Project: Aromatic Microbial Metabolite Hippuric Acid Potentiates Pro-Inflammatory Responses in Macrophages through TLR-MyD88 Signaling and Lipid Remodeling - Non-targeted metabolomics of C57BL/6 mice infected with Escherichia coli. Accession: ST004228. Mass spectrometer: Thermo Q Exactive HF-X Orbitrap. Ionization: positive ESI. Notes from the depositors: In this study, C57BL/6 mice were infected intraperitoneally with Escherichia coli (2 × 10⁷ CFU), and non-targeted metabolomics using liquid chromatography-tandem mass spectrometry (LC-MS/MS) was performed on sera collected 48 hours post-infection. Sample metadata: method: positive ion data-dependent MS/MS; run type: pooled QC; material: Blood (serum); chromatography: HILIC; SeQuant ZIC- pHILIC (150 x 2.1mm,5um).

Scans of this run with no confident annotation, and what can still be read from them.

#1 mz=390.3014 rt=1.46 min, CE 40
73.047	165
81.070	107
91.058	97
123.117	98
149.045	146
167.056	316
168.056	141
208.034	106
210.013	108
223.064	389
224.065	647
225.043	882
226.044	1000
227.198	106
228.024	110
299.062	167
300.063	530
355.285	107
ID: Best ion formula, uncertain: C24H40NO3+. The call may need more than this one scan. Much of the strong signal is not assigned to this ion. The spectrum may be mixed.

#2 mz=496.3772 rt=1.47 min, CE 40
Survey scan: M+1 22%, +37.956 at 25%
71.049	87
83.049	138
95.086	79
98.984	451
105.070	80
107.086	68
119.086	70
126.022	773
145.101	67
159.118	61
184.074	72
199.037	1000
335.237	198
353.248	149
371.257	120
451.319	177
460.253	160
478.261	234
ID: Best ion formula, uncertain: C25H55NO6P+. The call may need more than this one scan.
Assigned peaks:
451.319 = C23H48O6P+
371.257 = C17H40O6P+
199.037 = C5H12O6P+
184.074 = C5H15NO4P+
159.118 = C12H15+
145.101 = C11H13+
119.086 = C9H11+
107.086 = C8H11+
105.070 = C8H9+
98.984 = H4O4P+
95.086 = C7H11+
83.049 = C5H7O+
71.049 = C4H7O+

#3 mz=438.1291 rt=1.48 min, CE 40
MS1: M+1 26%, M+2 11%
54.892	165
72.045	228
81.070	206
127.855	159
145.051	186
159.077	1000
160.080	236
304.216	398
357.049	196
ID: Fragments with one fitting formula: 159.077 C6H11N2O3+, 145.051 C7H5N4+, 81.070 C6H9+, 72.045 C3H6NO+. No confident formula. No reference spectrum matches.

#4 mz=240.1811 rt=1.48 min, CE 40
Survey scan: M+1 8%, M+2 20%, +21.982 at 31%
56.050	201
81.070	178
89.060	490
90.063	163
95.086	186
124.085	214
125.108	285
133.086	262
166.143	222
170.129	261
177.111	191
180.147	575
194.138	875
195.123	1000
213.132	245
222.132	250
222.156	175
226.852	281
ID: Best ion formula, uncertain: C10H26NO5+. The call may need more than this one scan.

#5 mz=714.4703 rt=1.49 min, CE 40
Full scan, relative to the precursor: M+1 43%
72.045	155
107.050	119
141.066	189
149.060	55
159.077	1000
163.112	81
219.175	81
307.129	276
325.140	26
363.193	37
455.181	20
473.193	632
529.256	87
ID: [M+NH4]+ of C40H60N2O8, probably Antioxidant 697, CC(C)(C)c1cc(CCC(=O)OCCNC(=O)C(=O)NCCOC(=O)CCc2cc(C(C)(C)C)c(O)c(C(C)(C)C)c2)cc(C(C)(C)C)c1O.
Possible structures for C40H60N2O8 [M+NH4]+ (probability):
Antioxidant 697, CC(C)(C)c1cc(CCC(=O)OCCNC(=O)C(=O)NCCOC(=O)CCc2cc(C(C)(C)C)c(O)c(C(C)(C)C)c2)cc(C(C)(C)C)c1O (87%)
other (13%)
Assigned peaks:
529.256 = C28H37N2O8+
473.193 = C24H29N2O8+
307.129 = C15H19N2O5+
219.175 = C15H23O+ (piece *Cc1cc(C(C)(C)C)c(O)c(C(C)(C)C)c1)
163.112 = C11H15O+
159.077 = C6H11N2O3+
149.060 = C9H9O2+
141.066 = C6H9N2O2+
107.050 = C7H7O+ hydroxybenzyl
72.045 = C3H6NO+

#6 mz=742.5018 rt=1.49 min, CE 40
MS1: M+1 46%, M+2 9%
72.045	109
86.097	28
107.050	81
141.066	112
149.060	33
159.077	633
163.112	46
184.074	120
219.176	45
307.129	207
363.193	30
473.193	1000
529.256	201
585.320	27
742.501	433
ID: Best ion formula, uncertain: C42H68N3O8+.
Assigned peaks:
742.501 = C42H68N3O8+ (precursor)
529.256 = C28H37N2O8+
473.193 = C24H29N2O8+
307.129 = C15H19N2O5+
219.176 = C15H23O+
184.074 = C9H12O4+•
163.112 = C11H15O+
159.077 = C6H11N2O3+
141.066 = C6H9N2O2+
107.050 = C7H7O+
72.045 = C3H6NO+

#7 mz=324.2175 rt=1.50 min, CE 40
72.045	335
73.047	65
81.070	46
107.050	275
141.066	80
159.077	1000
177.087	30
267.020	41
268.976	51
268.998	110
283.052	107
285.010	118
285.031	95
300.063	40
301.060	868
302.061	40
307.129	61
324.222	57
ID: Fragments with one fitting formula: 107.050 C7H7O+, 72.045 C3H6NO+. No confident formula. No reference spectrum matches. The spectrum may be mixed.

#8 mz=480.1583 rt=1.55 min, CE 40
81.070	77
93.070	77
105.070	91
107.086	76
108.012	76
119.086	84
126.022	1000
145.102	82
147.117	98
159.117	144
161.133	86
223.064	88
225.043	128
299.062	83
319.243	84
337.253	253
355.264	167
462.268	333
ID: Best ion formula, uncertain: C23H25F3N3O3S+. This ion alone may not settle the call. The spectrum may be mixed.
Assigned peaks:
161.133 = C12H17+
159.117 = C12H15+
147.117 = C11H15+
145.102 = C11H13+
126.022 = C2H8NO3S+
119.086 = C9H11+
108.012 = C2H6NO2S+
107.086 = C8H11+
105.070 = C8H9+
93.070 = C7H9+
81.070 = C6H9+

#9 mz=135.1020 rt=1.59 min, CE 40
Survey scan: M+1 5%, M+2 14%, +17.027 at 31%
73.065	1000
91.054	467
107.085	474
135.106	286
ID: Ion C6H15O3+, likely [M+H]+ of C6H14O3; structure open.
Possible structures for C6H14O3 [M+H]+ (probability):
2-(2-Ethoxyethoxy)ethanol, CCOCCOCCO (34%)
1-methoxy-2-(methoxymethoxy)propane, COCOC(C)COC (4%)
other (62%)
Assigned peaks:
73.065 = C4H9O+

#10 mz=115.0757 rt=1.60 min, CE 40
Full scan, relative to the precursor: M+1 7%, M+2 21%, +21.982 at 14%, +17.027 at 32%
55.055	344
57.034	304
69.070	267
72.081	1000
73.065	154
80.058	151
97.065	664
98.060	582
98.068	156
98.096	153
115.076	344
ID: Ion C6H11O2+, likely [M+H]+ of C6H10O2; structure open.

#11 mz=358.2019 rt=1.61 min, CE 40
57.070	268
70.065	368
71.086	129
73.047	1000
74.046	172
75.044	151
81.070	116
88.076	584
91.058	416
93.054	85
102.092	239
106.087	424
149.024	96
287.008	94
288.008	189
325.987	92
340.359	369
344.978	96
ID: Best ion formula, uncertain: C21H28NO4+. The call may need more than this one scan. The spectrum may be mixed.
Assigned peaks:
149.024 = C8H5O3+
93.054 = C3H9O3+
81.070 = C6H9+
75.044 = C3H7O2+
71.086 = C5H11+
57.070 = C4H9+

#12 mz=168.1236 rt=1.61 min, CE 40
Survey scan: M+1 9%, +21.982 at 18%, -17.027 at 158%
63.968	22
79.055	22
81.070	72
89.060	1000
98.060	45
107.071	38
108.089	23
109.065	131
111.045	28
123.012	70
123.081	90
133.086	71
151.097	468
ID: [M+NH4]+ of C6H14O4, probably Triethylene glycol, OCCOCCOCCO. Likely class: Organooxygen compounds.
Possible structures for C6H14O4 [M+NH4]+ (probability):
Triethylene glycol, OCCOCCOCCO (78%)
other (22%)
Assigned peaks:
151.097 = C6H15O4+
133.086 = C6H13O3+
89.060 = C4H9O2+ (piece *CCOCCO)

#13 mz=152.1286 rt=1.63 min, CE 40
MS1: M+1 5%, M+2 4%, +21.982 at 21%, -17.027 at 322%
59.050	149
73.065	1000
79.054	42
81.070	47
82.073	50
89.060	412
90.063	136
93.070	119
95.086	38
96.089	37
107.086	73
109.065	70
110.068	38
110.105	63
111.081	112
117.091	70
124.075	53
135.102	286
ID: [M+NH4]+ of C6H14O3; best candidate, uncertain: 2-(2-Ethoxyethoxy)ethanol, CCOCCOCCO.
Possible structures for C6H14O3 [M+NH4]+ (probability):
2-(2-Ethoxyethoxy)ethanol, CCOCCOCCO (63%)
other (37%)
Assigned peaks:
135.102 = C6H15O3+
117.091 = C6H13O2+
89.060 = C4H9O2+
81.070 = C6H9+
73.065 = C4H9O+
59.050 = C3H7O+

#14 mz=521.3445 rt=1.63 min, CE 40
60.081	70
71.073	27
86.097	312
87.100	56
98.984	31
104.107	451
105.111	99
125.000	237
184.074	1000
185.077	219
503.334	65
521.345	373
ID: Ion C26H51NO7P+, likely [M+H]+ of C26H50NO7P; structure open. What was isolated is the M+1 isotope of that ion.

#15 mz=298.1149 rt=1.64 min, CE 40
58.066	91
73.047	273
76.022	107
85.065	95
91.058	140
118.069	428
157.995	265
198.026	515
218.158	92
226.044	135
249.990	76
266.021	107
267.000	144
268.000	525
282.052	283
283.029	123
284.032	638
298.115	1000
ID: Fragments with one fitting formula: 85.065 C5H9O+, 58.066 C3H8N+. No confident formula. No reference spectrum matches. The spectrum may be mixed.
